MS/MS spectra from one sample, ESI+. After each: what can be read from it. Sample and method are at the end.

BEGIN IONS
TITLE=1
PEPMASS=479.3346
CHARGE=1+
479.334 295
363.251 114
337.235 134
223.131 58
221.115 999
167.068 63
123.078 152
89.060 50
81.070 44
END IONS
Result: Tentative composition C26H48NaO6+. A better scan would help confirm this. Estimated probability 0.67. Observed at 461 s.
Peak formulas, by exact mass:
m/z 81.070 C6H9+
m/z 123.078 C6H12NaO+
m/z 167.068 C7H12NaO3+
m/z 221.115 C11H18NaO3+
m/z 337.235 C18H34NaO4+
m/z 363.251 C20H36NaO4+
m/z 479.334 C26H48NaO6+ precursor

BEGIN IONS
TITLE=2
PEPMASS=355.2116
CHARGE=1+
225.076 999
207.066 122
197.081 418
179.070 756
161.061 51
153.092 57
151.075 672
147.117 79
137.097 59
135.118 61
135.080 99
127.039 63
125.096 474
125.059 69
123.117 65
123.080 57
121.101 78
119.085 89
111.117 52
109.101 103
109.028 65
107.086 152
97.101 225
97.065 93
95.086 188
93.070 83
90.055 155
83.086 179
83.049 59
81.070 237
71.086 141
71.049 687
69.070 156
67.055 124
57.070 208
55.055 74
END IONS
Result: Likely formula C19H30O6 ([M+H]+, ion C19H31O6+). Estimated probability 0.81. Observed at 462 s.
Peak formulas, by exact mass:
m/z 55.055 C4H7+
m/z 57.070 C4H9+
m/z 67.055 C5H7+
m/z 69.070 C5H9+
m/z 71.049 C4H7O+
m/z 71.086 C5H11+
m/z 81.070 C6H9+
m/z 83.049 C5H7O+
m/z 83.086 C6H11+
m/z 93.070 C7H9+
m/z 95.086 C7H11+
m/z 97.065 C6H9O+
m/z 97.101 C7H13+
m/z 107.086 C8H11+
m/z 109.028 C6H5O2+
m/z 109.101 C8H13+
m/z 111.117 C8H15+
m/z 119.085 C9H11+
m/z 123.080 C8H11O+
m/z 123.117 C9H15+
m/z 125.059 C7H9O2+
m/z 125.096 C8H13O+
m/z 127.039 C6H7O3+
m/z 135.080 C9H11O+
m/z 135.118 C10H15+
m/z 137.097 C9H13O+
m/z 147.117 C11H15+
m/z 151.075 C9H11O2+
m/z 153.092 C9H13O2+
m/z 161.061 C10H9O2+
m/z 179.070 C10H11O3+
m/z 197.081 C10H13O4+
m/z 225.076 C11H13O5+

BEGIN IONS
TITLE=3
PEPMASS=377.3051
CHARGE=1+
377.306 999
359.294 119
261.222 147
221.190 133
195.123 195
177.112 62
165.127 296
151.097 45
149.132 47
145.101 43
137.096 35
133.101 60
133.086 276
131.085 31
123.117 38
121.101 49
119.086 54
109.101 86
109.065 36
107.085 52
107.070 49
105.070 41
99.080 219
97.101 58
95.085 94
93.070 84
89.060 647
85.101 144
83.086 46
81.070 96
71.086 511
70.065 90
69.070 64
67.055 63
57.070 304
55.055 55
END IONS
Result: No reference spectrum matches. No formula scored well. Neutral losses: H2O to 359.294. By mass alone: 165.127 C11H17O+, 151.097 C6H15O4+, 149.132 C11H17+, 145.101 C11H13+, 137.096 C9H13O+, 133.101 C10H13+, 133.086 C6H13O3+, 123.117 C9H15+, 119.086 C9H11+, 109.101 C8H13+, 109.065 C7H9O+, 107.085 C8H11+, 107.070 C4H11O3+, 105.070 C8H9+, 99.080 C6H11O+, 97.101 C7H13+, 95.085 C7H11+, 93.070 C7H9+, 89.060 C4H9O2+, 85.101 C6H13+, 83.086 C6H11+, 81.070 C6H9+, 71.086 C5H11+, 70.065 C4H8N+, 69.070 C5H9+, 67.055 C5H7+, 57.070 C4H9+, 55.055 C4H7+. Commonly read as 133.086 (polyethylene glycol unit), 89.060 (polyethylene glycol unit), though other structures fit. Observed at 461 s.

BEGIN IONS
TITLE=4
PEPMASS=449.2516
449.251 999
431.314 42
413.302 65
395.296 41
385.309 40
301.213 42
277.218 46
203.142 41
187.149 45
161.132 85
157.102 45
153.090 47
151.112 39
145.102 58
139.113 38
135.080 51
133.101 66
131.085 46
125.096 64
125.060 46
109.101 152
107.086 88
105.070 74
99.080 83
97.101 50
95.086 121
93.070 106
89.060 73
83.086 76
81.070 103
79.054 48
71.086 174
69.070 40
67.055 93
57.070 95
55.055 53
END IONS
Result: Tentative composition C23H38NaO7+. A better scan would help confirm this. Estimated probability 0.76. Observed at 457 s.
Peak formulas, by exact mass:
m/z 55.055 C4H7+
m/z 57.070 C4H9+
m/z 67.055 C5H7+
m/z 69.070 C5H9+
m/z 71.086 C5H11+
m/z 79.054 C6H7+
m/z 81.070 C6H9+
m/z 83.086 C6H11+
m/z 89.060 C4H9O2+
m/z 93.070 C7H9+
m/z 95.086 C7H11+
m/z 97.101 C7H13+
m/z 99.080 C6H11O+
m/z 105.070 C8H9+
m/z 107.086 C8H11+
m/z 109.101 C8H13+
m/z 125.060 C7H9O2+
m/z 125.096 C8H13O+
m/z 131.085 C10H11+
m/z 133.101 C10H13+
m/z 135.080 C9H11O+
m/z 139.113 C9H15O+
m/z 145.102 C11H13+
m/z 151.112 C10H15O+
m/z 153.090 C9H13O2+
m/z 157.102 C12H13+
m/z 161.132 C12H17+
m/z 187.149 C14H19+
m/z 301.213 C18H30NaO2+
m/z 449.251 C23H38NaO7+ precursor

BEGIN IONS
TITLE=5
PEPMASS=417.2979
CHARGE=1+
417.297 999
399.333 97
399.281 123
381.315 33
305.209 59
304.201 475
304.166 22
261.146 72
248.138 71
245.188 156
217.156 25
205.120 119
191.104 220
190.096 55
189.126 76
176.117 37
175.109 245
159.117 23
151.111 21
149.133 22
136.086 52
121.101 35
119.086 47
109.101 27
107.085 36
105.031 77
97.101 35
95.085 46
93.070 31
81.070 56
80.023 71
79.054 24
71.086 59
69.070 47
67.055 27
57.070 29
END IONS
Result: Likely formula C24H42O4 ([M+Na]+, ion C24H42NaO4+). A better scan would help confirm this. Estimated probability 0.72. Observed at 460 s.
Peak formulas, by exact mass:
m/z 57.070 C4H9+
m/z 67.055 C5H7+
m/z 69.070 C5H9+
m/z 71.086 C5H11+
m/z 79.054 C6H7+
m/z 81.070 C6H9+
m/z 93.070 C7H9+
m/z 95.085 C7H11+
m/z 97.101 C7H13+
m/z 105.031 C5H6NaO+
m/z 107.085 C8H11+
m/z 109.101 C8H13+
m/z 119.086 C9H11+
m/z 149.133 C11H17+
m/z 151.111 C10H15O+
m/z 159.117 C12H15+
m/z 175.109 C10H16NaO+
m/z 191.104 C10H16NaO2+
m/z 205.120 C11H18NaO2+
m/z 217.156 C13H22NaO+
m/z 245.188 C15H26NaO+
m/z 261.146 C14H22NaO3+
m/z 305.209 C17H30NaO3+
m/z 417.297 C24H42NaO4+ precursor

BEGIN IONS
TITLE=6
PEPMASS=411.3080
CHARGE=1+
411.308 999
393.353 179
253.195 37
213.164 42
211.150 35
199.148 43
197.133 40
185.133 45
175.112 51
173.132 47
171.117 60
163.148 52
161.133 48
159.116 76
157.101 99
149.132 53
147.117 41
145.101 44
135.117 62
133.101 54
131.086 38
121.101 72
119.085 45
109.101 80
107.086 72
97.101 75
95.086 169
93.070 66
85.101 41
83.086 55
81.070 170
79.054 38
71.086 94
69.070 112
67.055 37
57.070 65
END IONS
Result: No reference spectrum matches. No formula scored well. By mass alone: 173.132 C13H17+, 171.117 C13H15+, 163.148 C12H19+, 161.133 C12H17+, 159.116 C12H15+, 157.101 C12H13+, 149.132 C11H17+, 147.117 C11H15+, 145.101 C11H13+, 135.117 C10H15+, 133.101 C10H13+, 131.086 C10H11+, 119.085 C9H11+, 109.101 C8H13+, 107.086 C8H11+, 97.101 C7H13+, 95.086 C7H11+, 93.070 C7H9+, 85.101 C6H13+, 83.086 C6H11+, 81.070 C6H9+, 79.054 C6H7+, 71.086 C5H11+, 69.070 C5H9+, 67.055 C5H7+, 57.070 C4H9+. Observed at 464 s.

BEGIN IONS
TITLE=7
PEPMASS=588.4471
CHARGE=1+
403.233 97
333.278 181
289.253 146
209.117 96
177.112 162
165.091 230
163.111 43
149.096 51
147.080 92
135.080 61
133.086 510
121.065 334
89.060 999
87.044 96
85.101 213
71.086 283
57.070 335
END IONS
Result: [M+NH4]+ of C32H58O8; a weak lead is CCCCCCCCCCCCc1ccc(OCCOCCOCCOCCOCCOCCOCCO)cc1 or something close to it. Estimated probability 0.52. Observed at 467 s.
Chance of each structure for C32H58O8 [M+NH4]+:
CCCCCCCCCCCCc1ccc(OCCOCCOCCOCCOCCOCCOCCO)cc1, p=0.09
CCCCCCCCCCC(C)c1ccc(OCCOCCOCCOCCOCCOCCOCCO)cc1 (in silico), p=0.03
none of these, p=0.88
Peak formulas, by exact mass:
m/z 57.070 C4H9+
m/z 71.086 C5H11+
m/z 85.101 C6H13+
m/z 87.044 C4H7O2+
m/z 121.065 C8H9O+
m/z 135.080 C9H11O+
m/z 147.080 C10H11O+
m/z 149.096 C10H13O+
m/z 163.111 C11H15O+
m/z 165.091 C10H13O2+
m/z 209.117 C12H17O3+
m/z 289.253 C20H33O+
m/z 403.233 C20H35O8+

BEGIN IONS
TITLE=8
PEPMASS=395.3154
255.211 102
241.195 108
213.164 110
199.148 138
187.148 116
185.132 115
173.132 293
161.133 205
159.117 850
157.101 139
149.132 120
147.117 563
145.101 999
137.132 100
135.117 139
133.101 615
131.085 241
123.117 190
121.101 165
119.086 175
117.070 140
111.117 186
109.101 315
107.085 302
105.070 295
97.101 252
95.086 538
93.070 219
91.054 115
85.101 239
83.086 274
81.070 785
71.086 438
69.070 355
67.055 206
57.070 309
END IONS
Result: The ion is C24H43O4+. A better scan would help confirm this. Estimated probability 0.92. Observed at 460 s.
Peak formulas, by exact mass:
m/z 57.070 C4H9+
m/z 67.055 C5H7+
m/z 69.070 C5H9+
m/z 71.086 C5H11+
m/z 81.070 C6H9+
m/z 83.086 C6H11+
m/z 85.101 C6H13+
m/z 91.054 C7H7+
m/z 93.070 C7H9+
m/z 95.086 C7H11+
m/z 97.101 C7H13+
m/z 105.070 C8H9+
m/z 107.085 C8H11+
m/z 109.101 C8H13+
m/z 111.117 C8H15+
m/z 117.070 C9H9+
m/z 119.086 C9H11+
m/z 123.117 C9H15+
m/z 131.085 C10H11+
m/z 133.101 C10H13+
m/z 135.117 C10H15+
m/z 137.132 C10H17+
m/z 145.101 C11H13+
m/z 147.117 C11H15+
m/z 149.132 C11H17+
m/z 157.101 C12H13+
m/z 159.117 C12H15+
m/z 161.133 C12H17+
m/z 173.132 C13H17+
m/z 185.132 C14H17+
m/z 187.148 C14H19+
m/z 199.148 C15H19+
m/z 213.164 C16H21+

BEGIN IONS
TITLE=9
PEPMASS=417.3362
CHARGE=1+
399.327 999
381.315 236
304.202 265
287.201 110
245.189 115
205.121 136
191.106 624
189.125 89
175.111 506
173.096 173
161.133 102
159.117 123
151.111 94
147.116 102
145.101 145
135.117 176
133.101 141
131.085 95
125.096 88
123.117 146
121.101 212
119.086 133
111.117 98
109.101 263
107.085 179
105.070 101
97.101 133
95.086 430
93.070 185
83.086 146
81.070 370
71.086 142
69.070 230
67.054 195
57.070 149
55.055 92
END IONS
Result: Likely formula C27H44O3 ([M+H]+, ion C27H45O3+). Likely class: Steroids and steroid derivatives. Estimated probability 0.75. Observed at 458 s.
Chance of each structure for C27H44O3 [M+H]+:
3beta,26-dihydroxycholest-5-en-7-one, CC(CO)CCCC(C)C1CCC2C3C(=O)C=C4CC(O)CCC4(C)C3CCC12C, p=0.07
7-keto-25-hydroxycholesterol, CC(CCCC(C)(C)O)C1CCC2C3C(=O)C=C4CC(O)CCC4(C)C3CCC12C, p=0.04
CC(CCC(C)(C)O)C1CCC2C3C(=O)C=C4CC(C)(O)CCC4(C)C3CCC12C, p=0.03
none of these, p=0.86
Peak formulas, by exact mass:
m/z 55.055 C4H7+
m/z 57.070 C4H9+
m/z 67.054 C5H7+
m/z 69.070 C5H9+
m/z 71.086 C5H11+
m/z 81.070 C6H9+
m/z 83.086 C6H11+
m/z 93.070 C7H9+
m/z 95.086 C7H11+
m/z 97.101 C7H13+
m/z 105.070 C8H9+
m/z 107.085 C8H11+
m/z 109.101 C8H13+
m/z 111.117 C8H15+
m/z 119.086 C9H11+
m/z 123.117 C9H15+
m/z 125.096 C8H13O+
m/z 131.085 C10H11+
m/z 133.101 C10H13+
m/z 135.117 C10H15+
m/z 145.101 C11H13+
m/z 147.116 C11H15+
m/z 151.111 C10H15O+
m/z 159.117 C12H15+
m/z 161.133 C12H17+
m/z 173.096 C12H13O+
m/z 175.111 C12H15O+
m/z 191.106 C12H15O2+
m/z 287.201 C19H27O2+
m/z 304.202 C19H28O3+•
m/z 381.315 C27H41O+ loss of 2 H2O
m/z 399.327 C27H43O2+ loss of H2O

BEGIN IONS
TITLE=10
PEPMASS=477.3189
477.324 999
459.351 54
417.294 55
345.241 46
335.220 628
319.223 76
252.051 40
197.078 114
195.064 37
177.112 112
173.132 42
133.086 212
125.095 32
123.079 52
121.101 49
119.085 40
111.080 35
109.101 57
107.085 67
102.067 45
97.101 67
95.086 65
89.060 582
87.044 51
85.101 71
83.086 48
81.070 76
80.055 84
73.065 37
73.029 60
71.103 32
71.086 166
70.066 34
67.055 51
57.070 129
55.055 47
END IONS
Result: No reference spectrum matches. Candidate ion formulas, none certain: C26H46NaO6+, score 0.09. By mass alone: 173.132 C13H17+, 133.086 C6H13O3+, 119.085 C9H11+, 111.080 C7H11O+, 109.101 C8H13+, 107.085 C8H11+, 97.101 C7H13+, 95.086 C7H11+, 89.060 C4H9O2+, 87.044 C4H7O2+, 85.101 C6H13+, 83.086 C6H11+, 81.070 C6H9+, 73.065 C4H9O+, 73.029 C3H5O2+, 71.086 C5H11+, 67.055 C5H7+, 57.070 C4H9+, 55.055 C4H7+. Commonly read as 133.086 (polyethylene glycol unit), 89.060 (polyethylene glycol unit), though other structures fit. Observed at 457 s.

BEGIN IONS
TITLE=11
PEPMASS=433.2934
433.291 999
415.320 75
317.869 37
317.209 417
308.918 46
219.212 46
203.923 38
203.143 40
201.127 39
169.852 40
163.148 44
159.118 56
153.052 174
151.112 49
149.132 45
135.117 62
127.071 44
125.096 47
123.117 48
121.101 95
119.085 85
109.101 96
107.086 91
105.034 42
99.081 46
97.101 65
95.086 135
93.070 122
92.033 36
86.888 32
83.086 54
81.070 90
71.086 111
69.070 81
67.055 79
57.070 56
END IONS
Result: Likely formula C24H42O5 ([M+Na]+, ion C24H42NaO5+). A better scan would help confirm this. Estimated probability 0.76. Observed at 464 s.
Peak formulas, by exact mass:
m/z 57.070 C4H9+
m/z 67.055 C5H7+
m/z 69.070 C5H9+
m/z 71.086 C5H11+
m/z 81.070 C6H9+
m/z 83.086 C6H11+
m/z 93.070 C7H9+
m/z 95.086 C7H11+
m/z 97.101 C7H13+
m/z 99.081 C6H11O+
m/z 105.034 C7H5O+
m/z 107.086 C8H11+
m/z 109.101 C8H13+
m/z 119.085 C9H11+
m/z 123.117 C9H15+
m/z 125.096 C8H13O+
m/z 135.117 C10H15+
m/z 149.132 C11H17+
m/z 151.112 C10H15O+
m/z 153.052 C6H10NaO3+
m/z 159.118 C12H15+
m/z 163.148 C12H19+
m/z 201.127 C14H17O+
m/z 203.143 C14H19O+
m/z 317.209 C18H30NaO3+
m/z 433.291 C24H42NaO5+ precursor

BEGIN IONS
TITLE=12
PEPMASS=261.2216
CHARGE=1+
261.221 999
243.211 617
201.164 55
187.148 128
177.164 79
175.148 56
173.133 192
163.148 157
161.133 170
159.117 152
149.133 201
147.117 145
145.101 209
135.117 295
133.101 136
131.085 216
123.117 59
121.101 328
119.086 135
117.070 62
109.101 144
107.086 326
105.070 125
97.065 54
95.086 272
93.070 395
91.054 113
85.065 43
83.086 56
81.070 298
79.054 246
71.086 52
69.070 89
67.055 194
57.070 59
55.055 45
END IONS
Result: A weak lead: FA 18:3, C18H30O2, [M+H-H2O]+. Estimated probability 0.54. Observed at 456 s.
Peak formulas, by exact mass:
m/z 55.055 C4H7+
m/z 57.070 C4H9+
m/z 67.055 C5H7+
m/z 69.070 C5H9+
m/z 71.086 C5H11+
m/z 79.054 C6H7+
m/z 81.070 C6H9+
m/z 83.086 C6H11+
m/z 85.065 C5H9O+
m/z 91.054 C7H7+
m/z 93.070 C7H9+
m/z 95.086 C7H11+
m/z 97.065 C6H9O+
m/z 105.070 C8H9+
m/z 107.086 C8H11+
m/z 109.101 C8H13+
m/z 117.070 C9H9+
m/z 119.086 C9H11+
m/z 123.117 C9H15+
m/z 131.085 C10H11+
m/z 133.101 C10H13+
m/z 135.117 C10H15+
m/z 145.101 C11H13+
m/z 147.117 C11H15+
m/z 149.133 C11H17+
m/z 159.117 C12H15+
m/z 161.133 C12H17+
m/z 163.148 C12H19+ loss of C6H10O
m/z 173.133 C13H17+ loss of C5H12O
m/z 175.148 C13H19+ loss of C5H10O
m/z 177.164 C13H21+ loss of C5H8O
m/z 187.148 C14H19+ loss of C4H10O
m/z 201.164 C15H21+ loss of C3H8O
m/z 243.211 C18H27+ loss of H2O
m/z 261.221 C18H29O+ precursor

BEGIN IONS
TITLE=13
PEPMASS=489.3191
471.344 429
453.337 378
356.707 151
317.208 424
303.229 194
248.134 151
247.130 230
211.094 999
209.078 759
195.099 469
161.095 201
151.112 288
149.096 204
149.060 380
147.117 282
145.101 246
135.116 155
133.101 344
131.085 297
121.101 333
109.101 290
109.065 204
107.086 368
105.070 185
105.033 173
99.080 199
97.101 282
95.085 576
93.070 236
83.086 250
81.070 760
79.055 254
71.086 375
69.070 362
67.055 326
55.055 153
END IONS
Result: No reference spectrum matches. Candidate ion formulas, none certain: C27H46NaO6+, score 0.10. By mass alone: 151.112 C10H15O+, 149.096 C10H13O+, 147.117 C11H15+, 145.101 C11H13+, 135.116 C10H15+, 133.101 C10H13+, 131.085 C10H11+, 109.101 C8H13+, 109.065 C7H9O+, 107.086 C8H11+, 105.070 C8H9+, 99.080 C6H11O+, 97.101 C7H13+, 95.085 C7H11+, 93.070 C7H9+, 83.086 C6H11+, 81.070 C6H9+, 79.055 C6H7+, 71.086 C5H11+, 69.070 C5H9+, 67.055 C5H7+. Observed at 459 s.

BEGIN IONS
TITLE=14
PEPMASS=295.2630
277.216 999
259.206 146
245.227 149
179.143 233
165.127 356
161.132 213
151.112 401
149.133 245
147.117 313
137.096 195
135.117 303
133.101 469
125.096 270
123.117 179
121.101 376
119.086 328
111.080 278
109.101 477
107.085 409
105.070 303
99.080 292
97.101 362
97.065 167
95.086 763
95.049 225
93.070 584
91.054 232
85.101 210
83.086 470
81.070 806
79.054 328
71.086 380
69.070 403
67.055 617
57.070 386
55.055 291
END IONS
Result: The ion is C19H35O2+. Likely class: Fatty Acyls. Estimated probability 1.00. Observed at 457 s.
Peak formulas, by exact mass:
m/z 55.055 C4H7+
m/z 57.070 C4H9+
m/z 67.055 C5H7+
m/z 69.070 C5H9+
m/z 71.086 C5H11+
m/z 79.054 C6H7+
m/z 81.070 C6H9+
m/z 83.086 C6H11+
m/z 85.101 C6H13+
m/z 91.054 C7H7+
m/z 93.070 C7H9+
m/z 95.049 C6H7O+
m/z 95.086 C7H11+
m/z 97.065 C6H9O+
m/z 97.101 C7H13+
m/z 99.080 C6H11O+
m/z 105.070 C8H9+
m/z 107.085 C8H11+
m/z 109.101 C8H13+
m/z 111.080 C7H11O+
m/z 119.086 C9H11+
m/z 123.117 C9H15+
m/z 125.096 C8H13O+
m/z 133.101 C10H13+
m/z 135.117 C10H15+
m/z 137.096 C9H13O+
m/z 147.117 C11H15+
m/z 149.133 C11H17+
m/z 151.112 C10H15O+
m/z 161.132 C12H17+
m/z 165.127 C11H17O+
m/z 179.143 C12H19O+
m/z 245.227 C18H29+ loss of CH6O2

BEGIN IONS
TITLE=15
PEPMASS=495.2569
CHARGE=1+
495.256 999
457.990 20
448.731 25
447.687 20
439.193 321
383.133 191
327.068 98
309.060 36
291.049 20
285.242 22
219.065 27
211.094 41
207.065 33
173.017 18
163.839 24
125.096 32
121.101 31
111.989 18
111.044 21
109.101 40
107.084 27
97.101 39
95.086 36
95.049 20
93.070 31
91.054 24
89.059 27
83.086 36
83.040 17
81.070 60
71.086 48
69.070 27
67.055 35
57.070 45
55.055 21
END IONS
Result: Likely formula C24H40O9 ([M+Na]+, ion C24H40NaO9+). This ion alone may not settle the call. Estimated probability 0.75. Observed at 468 s.
Peak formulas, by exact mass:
m/z 55.055 C4H7+
m/z 57.070 C4H9+
m/z 67.055 C5H7+
m/z 69.070 C5H9+
m/z 71.086 C5H11+
m/z 81.070 C6H9+
m/z 83.086 C6H11+
m/z 89.059 C4H9O2+
m/z 91.054 C7H7+
m/z 93.070 C7H9+
m/z 95.049 C6H7O+
m/z 95.086 C7H11+
m/z 97.101 C7H13+
m/z 109.101 C8H13+
m/z 111.044 C6H7O2+
m/z 125.096 C8H13O+
m/z 207.065 C11H11O4+
m/z 211.094 C9H16NaO4+
m/z 219.065 C12H11O4+
m/z 285.242 C17H33O3+
m/z 327.068 C12H16NaO9+
m/z 439.193 C20H32NaO9+ loss of C4H8
m/z 495.256 C24H40NaO9+ precursor

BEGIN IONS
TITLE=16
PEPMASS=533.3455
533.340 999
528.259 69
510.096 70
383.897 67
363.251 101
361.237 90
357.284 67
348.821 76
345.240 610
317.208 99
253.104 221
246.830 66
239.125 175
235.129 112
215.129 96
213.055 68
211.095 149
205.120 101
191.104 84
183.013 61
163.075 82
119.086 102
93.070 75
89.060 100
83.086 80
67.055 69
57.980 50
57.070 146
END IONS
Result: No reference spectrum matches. No formula scored well. By mass alone: 119.086 C9H11+, 93.070 C7H9+, 89.060 C4H9O2+, 83.086 C6H11+, 67.055 C5H7+, 57.070 C4H9+. Commonly read as 89.060 (polyethylene glycol unit), though other structures fit. Observed at 463 s.

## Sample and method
Source given for the study: environmental samples
Instrument: Q Exactive
Method: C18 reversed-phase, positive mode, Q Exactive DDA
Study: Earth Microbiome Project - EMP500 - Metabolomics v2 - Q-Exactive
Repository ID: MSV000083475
